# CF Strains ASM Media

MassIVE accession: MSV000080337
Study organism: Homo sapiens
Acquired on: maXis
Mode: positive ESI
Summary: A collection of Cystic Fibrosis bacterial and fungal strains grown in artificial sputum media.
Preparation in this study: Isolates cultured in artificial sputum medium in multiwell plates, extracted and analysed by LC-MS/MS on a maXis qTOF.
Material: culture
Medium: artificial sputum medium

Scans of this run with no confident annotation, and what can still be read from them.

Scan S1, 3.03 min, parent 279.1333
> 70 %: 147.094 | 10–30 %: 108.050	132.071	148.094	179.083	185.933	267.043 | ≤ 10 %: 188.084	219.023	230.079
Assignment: Ion formula probably C14H19N2O4+. Much of the strong signal is not assigned to this ion.

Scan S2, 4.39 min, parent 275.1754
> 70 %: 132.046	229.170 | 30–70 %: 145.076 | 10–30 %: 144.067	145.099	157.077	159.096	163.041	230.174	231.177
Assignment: Ion C16H23N2O2+, likely [M+H]+ of C16H22N2O2; structure open. (p = 0.77)

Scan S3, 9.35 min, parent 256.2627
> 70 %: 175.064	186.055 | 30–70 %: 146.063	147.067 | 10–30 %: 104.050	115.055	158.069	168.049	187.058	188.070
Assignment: Not annotated.

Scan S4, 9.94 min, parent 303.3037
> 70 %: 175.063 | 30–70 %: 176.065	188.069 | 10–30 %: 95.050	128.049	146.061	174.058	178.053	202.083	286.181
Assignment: By mass alone: 95.050 C6H7O+.

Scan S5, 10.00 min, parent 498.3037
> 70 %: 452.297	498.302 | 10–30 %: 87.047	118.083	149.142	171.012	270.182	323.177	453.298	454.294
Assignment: Neutral losses: CH2O2 to 452.297.

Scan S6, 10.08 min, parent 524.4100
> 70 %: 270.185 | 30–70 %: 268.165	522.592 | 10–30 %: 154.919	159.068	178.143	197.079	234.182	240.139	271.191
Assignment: Ion formula probably C34H54NO3+. This scan alone may not settle the call. (p = 0.79)

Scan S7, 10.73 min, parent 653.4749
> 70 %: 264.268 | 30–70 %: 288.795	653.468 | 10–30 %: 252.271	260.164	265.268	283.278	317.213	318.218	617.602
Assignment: Not annotated.
